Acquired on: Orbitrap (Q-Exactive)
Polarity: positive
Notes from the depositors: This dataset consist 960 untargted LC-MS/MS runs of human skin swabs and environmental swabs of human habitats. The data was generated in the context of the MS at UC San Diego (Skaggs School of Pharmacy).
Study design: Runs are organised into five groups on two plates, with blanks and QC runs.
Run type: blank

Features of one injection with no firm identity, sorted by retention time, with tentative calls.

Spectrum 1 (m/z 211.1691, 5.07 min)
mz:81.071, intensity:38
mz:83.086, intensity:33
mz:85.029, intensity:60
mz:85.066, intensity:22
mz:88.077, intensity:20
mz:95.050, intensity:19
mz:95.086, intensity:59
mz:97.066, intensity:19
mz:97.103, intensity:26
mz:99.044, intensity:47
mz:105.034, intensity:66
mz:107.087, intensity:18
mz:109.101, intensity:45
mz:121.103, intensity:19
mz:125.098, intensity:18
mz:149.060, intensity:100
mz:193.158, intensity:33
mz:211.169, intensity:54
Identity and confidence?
Ion C13H23O2+, likely [M+H]+ of C13H22O2; structure open.

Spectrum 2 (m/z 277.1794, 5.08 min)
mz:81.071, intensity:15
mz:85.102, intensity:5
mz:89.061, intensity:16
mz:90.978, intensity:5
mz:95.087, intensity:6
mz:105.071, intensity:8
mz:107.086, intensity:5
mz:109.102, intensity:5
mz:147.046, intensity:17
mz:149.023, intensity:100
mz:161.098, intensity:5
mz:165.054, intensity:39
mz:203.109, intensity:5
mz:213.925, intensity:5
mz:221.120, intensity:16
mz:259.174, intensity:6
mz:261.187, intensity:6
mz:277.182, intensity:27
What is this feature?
[M+H]+ of C17H24O3; best candidate, uncertain: 3,5-Di-tert-butyl-4-hydroxycinnamic acid, (E)-, CC(C)(C)c1cc(C=CC(=O)O)cc(C(C)(C)C)c1O. A better scan would help confirm this.
Peak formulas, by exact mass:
- 85.102 C6H13+ loss of C11H12O3
- 95.087 C7H11+ loss of C10H14O3
- 107.086 C8H11+ loss of C9H14O3
- 109.102 C8H13+ loss of C9H12O3
- 149.023 C8H5O3+ loss of C9H20
- 165.054 C9H9O3+ loss of C8H16
- 277.182 C17H25O3+ precursor
Candidates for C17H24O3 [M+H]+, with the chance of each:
- 3,5-Di-tert-butyl-4-hydroxycinnamic acid, (E)-, CC(C)(C)c1cc(C=CC(=O)O)cc(C(C)(C)C)c1O 67%
- none of these 33%

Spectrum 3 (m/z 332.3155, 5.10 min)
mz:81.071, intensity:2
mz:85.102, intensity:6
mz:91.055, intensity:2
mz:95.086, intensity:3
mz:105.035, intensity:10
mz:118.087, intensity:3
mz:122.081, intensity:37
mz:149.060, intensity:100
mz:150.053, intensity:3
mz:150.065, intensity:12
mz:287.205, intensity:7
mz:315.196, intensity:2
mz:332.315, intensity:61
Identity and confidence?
Ion formula probably C19H42NO3+. A better scan would help confirm this.

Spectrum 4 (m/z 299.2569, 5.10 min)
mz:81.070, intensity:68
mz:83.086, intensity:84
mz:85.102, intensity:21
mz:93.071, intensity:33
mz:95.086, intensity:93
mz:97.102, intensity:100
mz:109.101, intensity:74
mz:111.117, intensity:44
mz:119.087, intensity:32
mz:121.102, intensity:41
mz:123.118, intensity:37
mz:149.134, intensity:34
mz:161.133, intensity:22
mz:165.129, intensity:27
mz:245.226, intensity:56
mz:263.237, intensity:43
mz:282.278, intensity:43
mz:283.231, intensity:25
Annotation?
Ion C18H35O3+, likely [M+H]+ of C18H34O3; structure open.
Peak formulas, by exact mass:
- 81.070 C6H9+
- 83.086 C6H11+
- 85.102 C6H13+
- 93.071 C7H9+
- 95.086 C7H11+
- 97.102 C7H13+
- 109.101 C8H13+ loss of C10H22O3
- 111.117 C8H15+ loss of C10H20O3
- 121.102 C9H13+ loss of C9H22O3
- 161.133 C12H17+ loss of C6H18O3
- 263.237 C18H31O+ loss of 2 H2O
Candidates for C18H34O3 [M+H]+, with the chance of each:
- FA 18:1+1O, CCCCCCCCC1OC1CCCCCCCC(=O)O 30%
- 10-Oxooctadecanoic acid, CCCCCCCCC(=O)CCCCCCCCC(=O)O 5%
- 12-Oxooctadecanoic acid, CCCCCCC(=O)CCCCCCCCCCC(=O)O 4%
- none of these 61%

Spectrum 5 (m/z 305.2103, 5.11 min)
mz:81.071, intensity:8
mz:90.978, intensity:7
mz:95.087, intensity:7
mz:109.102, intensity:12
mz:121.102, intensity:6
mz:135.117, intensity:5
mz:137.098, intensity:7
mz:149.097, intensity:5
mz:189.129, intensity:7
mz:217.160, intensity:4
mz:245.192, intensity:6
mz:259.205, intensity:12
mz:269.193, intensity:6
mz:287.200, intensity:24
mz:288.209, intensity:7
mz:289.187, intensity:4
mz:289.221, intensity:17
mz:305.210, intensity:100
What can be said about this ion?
Neutral losses: H2O to 287.200, CH2O2 to 259.205. By mass alone: 149.097 C10H13O+, 135.117 C10H15+, 109.102 C8H13+. No confident formula. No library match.

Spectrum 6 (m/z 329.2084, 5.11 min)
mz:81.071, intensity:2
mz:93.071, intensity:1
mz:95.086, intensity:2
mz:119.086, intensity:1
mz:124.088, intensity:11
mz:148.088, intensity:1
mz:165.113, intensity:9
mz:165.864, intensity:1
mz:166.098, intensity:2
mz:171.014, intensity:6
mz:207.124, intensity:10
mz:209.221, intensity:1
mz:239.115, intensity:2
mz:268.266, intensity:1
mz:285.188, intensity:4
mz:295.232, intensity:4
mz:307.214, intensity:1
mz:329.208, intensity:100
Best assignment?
Ion formula C19H30NaO3+; adduct and structure open. Another ion of the same compound would help confirm this.

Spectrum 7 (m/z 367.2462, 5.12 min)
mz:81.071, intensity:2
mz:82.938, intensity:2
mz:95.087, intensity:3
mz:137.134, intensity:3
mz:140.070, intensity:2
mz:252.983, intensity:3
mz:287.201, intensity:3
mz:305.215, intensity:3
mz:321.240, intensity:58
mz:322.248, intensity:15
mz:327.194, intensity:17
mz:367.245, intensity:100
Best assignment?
Ion formula probably C19H36NaO5+.

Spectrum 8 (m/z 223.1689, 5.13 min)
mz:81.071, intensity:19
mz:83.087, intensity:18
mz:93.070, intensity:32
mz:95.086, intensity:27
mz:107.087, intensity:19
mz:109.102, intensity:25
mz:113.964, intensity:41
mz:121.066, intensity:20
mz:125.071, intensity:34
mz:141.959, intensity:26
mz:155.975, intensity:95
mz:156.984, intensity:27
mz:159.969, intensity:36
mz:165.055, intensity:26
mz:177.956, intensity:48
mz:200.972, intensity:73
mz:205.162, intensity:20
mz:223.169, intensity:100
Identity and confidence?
Ion formula probably C14H23O2+. Some main peaks are unassigned, so the spectrum may be mixed.
